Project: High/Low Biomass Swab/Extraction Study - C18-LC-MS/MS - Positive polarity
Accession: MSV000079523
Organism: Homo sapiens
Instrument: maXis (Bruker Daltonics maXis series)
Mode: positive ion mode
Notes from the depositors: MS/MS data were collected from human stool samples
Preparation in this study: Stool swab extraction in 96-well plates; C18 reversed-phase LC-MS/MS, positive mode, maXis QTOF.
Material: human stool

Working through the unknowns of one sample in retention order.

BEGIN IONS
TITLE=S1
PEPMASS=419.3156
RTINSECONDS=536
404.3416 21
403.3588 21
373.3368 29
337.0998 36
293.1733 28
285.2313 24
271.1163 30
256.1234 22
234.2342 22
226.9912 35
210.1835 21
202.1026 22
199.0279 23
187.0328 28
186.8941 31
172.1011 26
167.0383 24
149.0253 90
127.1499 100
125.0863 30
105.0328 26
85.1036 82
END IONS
Ion formula probably C26H43O4+. Some main peaks are unassigned, so the spectrum may be mixed.

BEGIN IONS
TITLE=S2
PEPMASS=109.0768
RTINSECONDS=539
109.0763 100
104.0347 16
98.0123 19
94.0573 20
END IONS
Ion formula probably C6H9N2+. A better scan would help confirm this.

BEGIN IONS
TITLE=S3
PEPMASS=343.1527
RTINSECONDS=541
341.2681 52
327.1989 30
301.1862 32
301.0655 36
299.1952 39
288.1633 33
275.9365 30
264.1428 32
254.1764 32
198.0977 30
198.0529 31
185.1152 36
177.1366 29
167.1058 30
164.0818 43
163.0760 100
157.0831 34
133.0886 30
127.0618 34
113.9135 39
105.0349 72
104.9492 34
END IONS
Ion formula C20H23O5+; adduct and structure open. A better scan would help confirm this. Some main peaks are unassigned, so the spectrum may be mixed.

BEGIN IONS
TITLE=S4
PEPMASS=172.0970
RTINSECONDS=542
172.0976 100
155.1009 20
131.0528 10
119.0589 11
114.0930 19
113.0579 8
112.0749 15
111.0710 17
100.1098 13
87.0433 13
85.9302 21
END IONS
Ion formula probably C8H14NO3+. A better scan would help confirm this.

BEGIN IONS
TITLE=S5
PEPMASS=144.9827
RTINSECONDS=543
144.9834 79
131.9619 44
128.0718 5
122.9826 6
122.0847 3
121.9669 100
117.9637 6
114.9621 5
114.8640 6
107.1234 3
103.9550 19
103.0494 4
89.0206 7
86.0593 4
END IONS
Likely inorganic or metal-containing ion. Confidence 0.80.

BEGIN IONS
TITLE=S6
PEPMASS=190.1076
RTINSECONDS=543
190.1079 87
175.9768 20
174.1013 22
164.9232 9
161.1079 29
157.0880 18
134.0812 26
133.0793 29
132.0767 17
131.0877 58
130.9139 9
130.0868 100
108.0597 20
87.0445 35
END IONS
Ion formula probably C8H16NO4+.

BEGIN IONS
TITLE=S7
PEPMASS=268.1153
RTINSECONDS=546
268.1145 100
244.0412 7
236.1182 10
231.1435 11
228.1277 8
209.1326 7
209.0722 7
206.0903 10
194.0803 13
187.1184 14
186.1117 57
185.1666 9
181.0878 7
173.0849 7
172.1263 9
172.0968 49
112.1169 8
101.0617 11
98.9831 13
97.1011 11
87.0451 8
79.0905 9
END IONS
Ion C11H19NNaO5+, likely [M+Na]+ of C11H19NO5; structure open. Likely class: Carboxylic acids and derivatives. A better scan would help confirm this. Confidence 0.86.
Assigned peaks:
- 87.0451 C4H7O2+
- 97.1011 C7H13+
- 172.0968 C8H14NO3+ loss of C3H5NaO2
- 181.0878 C10H13O3+ loss of CH6NNaO2
- 268.1145 C11H19NNaO5+ precursor
Candidates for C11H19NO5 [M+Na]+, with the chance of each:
- CCC(=O)OCCN(CCOC(C)=O)C(C)=O (in silico) (0.09)
- 2-[formyl(2-propanoyloxyethyl)amino]ethyl propanoate, CCC(=O)OCCN(C=O)CCOC(=O)CC (0.08)
- other (0.83)

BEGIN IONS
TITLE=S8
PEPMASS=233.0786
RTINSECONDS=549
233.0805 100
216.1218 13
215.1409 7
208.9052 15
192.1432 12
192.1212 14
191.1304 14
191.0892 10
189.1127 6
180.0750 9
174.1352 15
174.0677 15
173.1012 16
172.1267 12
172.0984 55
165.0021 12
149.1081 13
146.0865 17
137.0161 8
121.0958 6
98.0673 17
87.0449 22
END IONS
Low-mass fragments fit 121.0958 C4H13N2O2+, 87.0449 C4H7O2+.

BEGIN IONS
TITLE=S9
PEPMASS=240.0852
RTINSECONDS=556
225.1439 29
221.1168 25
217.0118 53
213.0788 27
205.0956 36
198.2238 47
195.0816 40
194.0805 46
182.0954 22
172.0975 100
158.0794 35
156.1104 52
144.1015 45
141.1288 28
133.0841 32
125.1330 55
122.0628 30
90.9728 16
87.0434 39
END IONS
Neutral losses: CH2O2 to 194.0805. Low-mass fragments fit 87.0434 C4H7O2+.

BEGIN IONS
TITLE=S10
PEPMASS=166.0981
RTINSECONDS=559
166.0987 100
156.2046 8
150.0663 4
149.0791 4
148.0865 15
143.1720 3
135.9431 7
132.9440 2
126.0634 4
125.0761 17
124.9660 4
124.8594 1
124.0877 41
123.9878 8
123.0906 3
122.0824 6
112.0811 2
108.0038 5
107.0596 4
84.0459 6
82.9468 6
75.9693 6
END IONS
Ion C8H12N3O+, likely [M+H]+ of C8H11N3O; structure open. A better scan would help confirm this. Confidence 0.76.
Assigned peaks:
- 84.0459 C4H6NO+ loss of C4H6N2
- 107.0596 C6H7N2+ loss of C2H5NO
- 123.0906 C7H11N2+ loss of HNCO
- 124.0877 C6H10N3+ loss of C2H2O
- 148.0865 C8H10N3+ loss of H2O
- 150.0663 C7H8N3O+ loss of CH4
- 166.0987 C8H12N3O+ precursor

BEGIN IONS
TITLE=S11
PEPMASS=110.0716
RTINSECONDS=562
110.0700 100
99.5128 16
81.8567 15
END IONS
Ion formula probably C5H8N3+. May be an in-source fragment.

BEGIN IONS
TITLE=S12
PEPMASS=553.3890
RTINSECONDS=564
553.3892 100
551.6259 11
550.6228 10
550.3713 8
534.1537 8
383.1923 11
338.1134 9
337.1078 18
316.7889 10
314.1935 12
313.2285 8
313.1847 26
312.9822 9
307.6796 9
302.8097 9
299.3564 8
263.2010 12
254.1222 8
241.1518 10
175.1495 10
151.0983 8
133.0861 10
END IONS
Ion formula probably C30H58NaO5S+. This ion alone may not settle the call.

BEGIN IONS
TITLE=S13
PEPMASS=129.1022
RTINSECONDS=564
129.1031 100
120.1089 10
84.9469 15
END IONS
Ion formula probably C6H13N2O+. A better scan would help confirm this.

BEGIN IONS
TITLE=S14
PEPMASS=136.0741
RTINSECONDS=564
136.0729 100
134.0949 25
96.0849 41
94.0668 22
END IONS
Ion formula probably C6H11NNaO+. This ion alone may not settle the call.

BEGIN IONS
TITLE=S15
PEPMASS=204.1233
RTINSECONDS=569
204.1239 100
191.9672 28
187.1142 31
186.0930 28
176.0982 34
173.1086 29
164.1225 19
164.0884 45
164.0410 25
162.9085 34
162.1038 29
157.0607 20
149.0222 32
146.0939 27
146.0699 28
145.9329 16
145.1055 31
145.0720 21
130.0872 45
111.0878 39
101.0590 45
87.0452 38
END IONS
Ion formula probably C9H18NO4+. A better scan would help confirm this.

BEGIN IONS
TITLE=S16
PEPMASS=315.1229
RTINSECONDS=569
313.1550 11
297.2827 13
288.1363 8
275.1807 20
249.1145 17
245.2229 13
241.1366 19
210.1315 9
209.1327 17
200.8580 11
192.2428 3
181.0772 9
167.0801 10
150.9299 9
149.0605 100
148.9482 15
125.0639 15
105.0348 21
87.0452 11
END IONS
[M+H]+ of C18H18O5, probably Diethylene glycol dibenzoate, O=C(OCCOCCOC(=O)c1ccccc1)c1ccccc1. Confidence 0.83.
Assigned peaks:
- 87.0452 C4H7O2+
- 105.0348 C7H5O+ benzoyl
- 149.0605 C9H9O2+ (piece *CCOC(=O)c1ccccc1)
- 209.1327 C16H17+
- 249.1145 C14H17O4+ loss of C4H2O
Candidates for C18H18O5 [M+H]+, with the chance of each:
- Diethylene glycol dibenzoate, O=C(OCCOCCOC(=O)c1ccccc1)c1ccccc1 (0.83)
- other (0.17)

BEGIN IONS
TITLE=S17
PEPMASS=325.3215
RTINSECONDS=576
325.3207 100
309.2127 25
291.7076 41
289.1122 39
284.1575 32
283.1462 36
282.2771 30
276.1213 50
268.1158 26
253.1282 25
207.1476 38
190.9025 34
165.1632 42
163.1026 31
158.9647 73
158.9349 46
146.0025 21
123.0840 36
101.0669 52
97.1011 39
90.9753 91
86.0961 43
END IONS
Low-mass fragments fit 97.1011 C7H13+, 86.0961 C5H12N+.

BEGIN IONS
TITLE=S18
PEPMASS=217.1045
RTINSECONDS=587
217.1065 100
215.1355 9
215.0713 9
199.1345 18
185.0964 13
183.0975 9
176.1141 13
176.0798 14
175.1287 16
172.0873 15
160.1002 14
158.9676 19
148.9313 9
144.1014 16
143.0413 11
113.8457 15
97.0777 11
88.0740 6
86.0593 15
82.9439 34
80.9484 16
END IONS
Low-mass fragments fit 86.0593 C4H8NO+.

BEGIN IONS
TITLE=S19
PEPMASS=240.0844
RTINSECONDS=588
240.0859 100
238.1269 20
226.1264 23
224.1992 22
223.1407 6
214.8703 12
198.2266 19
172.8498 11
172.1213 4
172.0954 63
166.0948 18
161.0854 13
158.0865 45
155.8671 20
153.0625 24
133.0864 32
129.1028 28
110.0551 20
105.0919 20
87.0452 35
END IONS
Ion formula probably C9H15NNaO5+. This ion alone may not settle the call.

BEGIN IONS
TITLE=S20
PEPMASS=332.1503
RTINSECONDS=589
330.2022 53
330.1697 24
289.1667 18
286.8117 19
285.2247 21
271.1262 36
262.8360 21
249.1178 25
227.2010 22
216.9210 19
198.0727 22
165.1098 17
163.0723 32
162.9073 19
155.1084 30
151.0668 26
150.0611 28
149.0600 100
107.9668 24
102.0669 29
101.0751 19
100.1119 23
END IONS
Ion formula probably C18H22NO5+. Some main peaks are unassigned, so the spectrum may be mixed.

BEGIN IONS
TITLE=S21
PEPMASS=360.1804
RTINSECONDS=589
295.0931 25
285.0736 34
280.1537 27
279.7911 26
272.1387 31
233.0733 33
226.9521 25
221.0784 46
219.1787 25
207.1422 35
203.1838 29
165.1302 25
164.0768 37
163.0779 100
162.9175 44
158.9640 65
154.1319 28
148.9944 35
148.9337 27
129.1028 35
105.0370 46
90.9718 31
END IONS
Ion formula probably C20H26NO5+. A better scan would help confirm this. Some main peaks are unassigned, so the spectrum may be mixed.

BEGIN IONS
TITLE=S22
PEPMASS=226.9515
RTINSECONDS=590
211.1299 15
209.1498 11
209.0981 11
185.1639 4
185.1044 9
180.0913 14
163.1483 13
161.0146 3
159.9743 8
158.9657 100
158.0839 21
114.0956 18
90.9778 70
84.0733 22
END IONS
Likely salt cluster ion: C3HO4F3Na3+. A better scan would help confirm this. Confidence 0.95.
